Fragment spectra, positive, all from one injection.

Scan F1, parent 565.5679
(268.2616 0.12),
(281.2967 0.16),
(282.2798 1.00) [C18H36NO+],
(283.2802 0.34),
(299.3063 0.25) [C18H39N2O+],
(300.2949 0.12),
(309.3279 0.13),
(310.3089 0.95) [C20H40NO+],
(311.3136 0.14),
(327.3423 0.17)
[M+H]+ of C36H72N2O2; probably N-[2-(hexadecanoylamino)ethyl]octadecanamide, CCCCCCCCCCCCCCCCCC(=O)NCCNC(=O)CCCCCCCCCCCCCCC or a near isomer. Likely class: Fatty Acyls. This scan alone may not settle the call. Confidence 0.74. RT 448 s.
Candidates for C36H72N2O2 [M+H]+, with the chance of each: N-[2-(hexadecanoylamino)ethyl]octadecanamide, CCCCCCCCCCCCCCCCCC(=O)NCCNC(=O)CCCCCCCCCCCCCCC, p=0.74; not listed, p=0.26

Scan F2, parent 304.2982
(91.0538 0.61) [C7H7+],
(92.0590 0.12),
(190.9643 0.05),
(212.2372 1.00) [C14H30N+ (loss of C7H8)],
(213.2408 0.20),
(214.9408 0.08),
(237.9879 0.06),
(255.9777 0.07),
(256.0007 0.06),
(304.2977 0.53) [C21H38N+ precursor]
[M]+ of C21H38N; a weak lead is Benzododecinium, CCCCCCCCCCCC[N+](C)(C)Cc1ccccc1 or something close to it. Likely class: Benzene and substituted derivatives. Confidence 0.58. RT 238 s.
Candidates for C21H38N [M]+, with the chance of each: Benzododecinium, CCCCCCCCCCCC[N+](C)(C)Cc1ccccc1, p=0.58; not listed, p=0.42

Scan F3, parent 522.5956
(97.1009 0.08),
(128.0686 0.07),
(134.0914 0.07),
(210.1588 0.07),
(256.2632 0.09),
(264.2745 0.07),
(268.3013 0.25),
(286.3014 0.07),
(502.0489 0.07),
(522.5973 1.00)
Best ion formula, uncertain: C36H76N+. This scan alone may not settle the call. RT 430 s.

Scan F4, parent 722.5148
(131.0856 0.07) [C10H11+],
(146.9796 0.08),
(184.0728 1.00) [C5H15NO4P+],
(185.0776 0.10),
(264.2744 0.07),
(292.3013 0.08),
(359.2533 0.16),
(542.4768 0.07),
(578.5264 0.08),
(579.5229 0.07)
Tentatively the lipid PE O-36:6 (C41H72NO7P, [M+H]+). This scan alone may not settle the call. Confidence 0.66. RT 413 s.

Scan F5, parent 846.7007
(146.9807 0.17),
(184.0752 0.19) [C12H10NO+],
(265.2462 0.17),
(282.2782 0.45) [C18H36NO+],
(283.2764 0.17),
(300.2859 0.31),
(648.6351 0.16),
(666.6364 1.00) [C42H84NO4+],
(667.6390 0.39),
(684.6517 0.29) [C42H86NO5+]
Likely formula C48H95NO10 ([M+H]+, ion C48H96NO10+). Likely class: Sphingolipids. Confidence 0.89. RT 351 s.

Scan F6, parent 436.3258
(99.0058 0.12),
(110.0710 0.11),
(113.0240 0.16) [C5H5O3+],
(131.0343 0.14) [C5H7O4+],
(137.0643 0.11),
(141.0183 1.00) [C6H5O4+],
(142.0218 0.14),
(197.0817 0.24),
(221.0867 0.12),
(235.0971 0.11)
Best ion formula, uncertain: C22H46NO7+. Confidence 0.56. RT 249 s.
Candidates for C22H42O7 [M+NH4]+, with the chance of each: CCCCCCCCCCCC(=O)OCC1OC(OCCCC)C(O)C(O)C1O, p=0.09; Pglcua, CCCCCCCCCCCCCCCCOC1OC(C(=O)O)C(O)C(O)C1O, p=0.07; CCCCCCCCOC(=O)C1OC(OCCCCCCCC)C(O)C(O)C1O, p=0.05; CCCCCCCCCCCCCCCCOC(=O)C1OC(O)C(O)C(O)C1O, p=0.05; CCCCCCCCOC(=O)C(O)C1OC(OCCCCCCCC)C(O)C1O, p=0.03; not listed, p=0.71

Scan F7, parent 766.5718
(125.0003 0.05) [C2H6O4P+],
(146.9837 0.10) [C4H4O4P+],
(184.0737 1.00) [C5H15NO4P+],
(185.0779 0.27),
(186.0768 0.09),
(597.4852 0.03),
(627.5311 0.03),
(707.4944 0.03),
(763.5272 0.03),
(763.6033 0.03)
Composition C44H81NO7P+; not identified further. Likely class: Glycerophospholipids. This scan alone may not settle the call. Confidence 0.98. RT 398 s.

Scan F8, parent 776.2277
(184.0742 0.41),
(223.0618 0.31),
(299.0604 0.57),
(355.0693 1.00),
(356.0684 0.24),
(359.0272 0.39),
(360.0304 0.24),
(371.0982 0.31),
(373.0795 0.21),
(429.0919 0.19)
Reads as siloxane background ion. Confidence 0.95. RT 453 s.

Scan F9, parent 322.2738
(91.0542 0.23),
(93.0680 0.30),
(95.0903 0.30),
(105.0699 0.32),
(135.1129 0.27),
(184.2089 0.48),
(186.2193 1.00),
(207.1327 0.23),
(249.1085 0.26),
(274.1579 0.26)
Composition C20H36NO2+; not identified further. Some main peaks are unassigned, so the spectrum may be mixed. RT 337 s.

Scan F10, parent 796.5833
(86.0971 0.11) [C5H12N+],
(146.9806 0.25),
(184.0732 1.00) [C5H15NO4P+],
(185.0771 0.10),
(194.0584 0.07),
(589.5077 0.06),
(597.4859 0.08),
(611.5041 0.09) [C40H67O4+],
(736.4941 0.07),
(737.5176 0.06)
Best ion formula, uncertain: C45H83NO8P+. RT 395 s.

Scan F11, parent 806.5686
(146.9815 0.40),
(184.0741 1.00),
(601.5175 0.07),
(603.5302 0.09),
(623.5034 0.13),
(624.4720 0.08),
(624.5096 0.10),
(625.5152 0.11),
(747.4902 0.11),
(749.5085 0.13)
Composition C46H81NO8P+; not identified further. RT 355 s.

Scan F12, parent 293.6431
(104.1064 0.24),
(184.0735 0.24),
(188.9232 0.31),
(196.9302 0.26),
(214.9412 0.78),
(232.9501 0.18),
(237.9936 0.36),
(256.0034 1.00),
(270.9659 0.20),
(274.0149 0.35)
No annotation. RT 219 s.

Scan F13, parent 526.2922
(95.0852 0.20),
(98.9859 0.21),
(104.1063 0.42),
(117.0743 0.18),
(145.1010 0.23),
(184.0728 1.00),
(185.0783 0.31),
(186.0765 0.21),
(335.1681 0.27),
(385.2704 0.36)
Best ion formula, uncertain: C27H45NO7P+. RT 203 s.

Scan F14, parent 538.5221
(252.2679 0.14) [C17H34N+],
(264.2691 1.00) [C18H34N+],
(265.2681 0.26),
(281.2964 0.13),
(282.2319 0.13),
(282.2792 0.84) [C18H36NO+],
(283.2831 0.25),
(299.3000 0.12),
(300.3051 0.10),
(536.5860 0.10)
Tentatively the lipid Cer 34:1;O2 (C34H67NO3, [M+H]+). Confidence 0.65. RT 455 s.

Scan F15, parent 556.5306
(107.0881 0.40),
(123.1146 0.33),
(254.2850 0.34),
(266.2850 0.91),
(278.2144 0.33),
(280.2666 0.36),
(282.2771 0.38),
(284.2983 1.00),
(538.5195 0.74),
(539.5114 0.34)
Composition C34H70NO4+; not identified further. RT 449 s.

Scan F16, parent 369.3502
(95.0844 0.32) [C7H11+],
(109.1013 0.51) [C8H13+],
(119.0842 0.38),
(133.1015 0.28) [C10H13+],
(135.1148 0.34),
(147.1161 1.00) [C11H15+],
(149.1313 0.29) [C11H17+],
(161.1335 0.54),
(175.1482 0.34) [C13H19+],
(369.3451 0.33)
Composition C27H45+; not identified further. This scan alone may not settle the call. Confidence 0.96. RT 407 s.

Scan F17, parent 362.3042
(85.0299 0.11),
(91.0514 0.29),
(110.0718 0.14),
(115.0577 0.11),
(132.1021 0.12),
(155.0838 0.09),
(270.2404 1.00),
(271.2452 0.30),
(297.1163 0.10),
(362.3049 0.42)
Best ion formula, uncertain: C23H40NO2+. RT 166 s.

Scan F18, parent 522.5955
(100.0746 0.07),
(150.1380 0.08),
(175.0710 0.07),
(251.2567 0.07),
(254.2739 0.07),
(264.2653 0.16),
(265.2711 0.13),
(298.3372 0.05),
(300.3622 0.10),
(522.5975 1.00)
Best ion formula, uncertain: C36H76N+. RT 463 s.

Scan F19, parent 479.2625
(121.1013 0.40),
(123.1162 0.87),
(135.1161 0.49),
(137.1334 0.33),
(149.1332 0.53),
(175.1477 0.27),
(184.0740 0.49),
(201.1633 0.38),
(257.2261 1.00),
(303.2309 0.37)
Precursor loses C6H8O6 to 303.2309. Low-mass fragments fit 135.1161 C10H15+, 123.1162 C9H15+, 121.1013 C9H13+. RT 205 s.

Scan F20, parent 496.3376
(104.1074 0.21) [C5H14NO+],
(125.0010 0.07),
(184.0734 1.00) [C5H15NO4P+],
(185.0765 0.10),
(186.0867 0.09),
(324.3247 0.08) [C21H42NO+],
(355.3175 0.08),
(356.3130 0.06),
(478.3260 0.06),
(496.3389 0.15) [C24H51NO7P+ precursor]
Best ion formula, uncertain: C24H51NO7P+. Likely class: Glycerophospholipids. Confidence 0.89. RT 273 s.

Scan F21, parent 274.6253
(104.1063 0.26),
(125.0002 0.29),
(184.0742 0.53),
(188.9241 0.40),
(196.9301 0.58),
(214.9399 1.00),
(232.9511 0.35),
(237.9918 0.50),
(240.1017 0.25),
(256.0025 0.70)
No confident match or formula. RT 191 s.

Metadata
Organism: Mus musculus
Instrument: impact
This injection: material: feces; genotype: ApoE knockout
Data set: ApoE-Knockout Mice Hypoxia Antibiotics
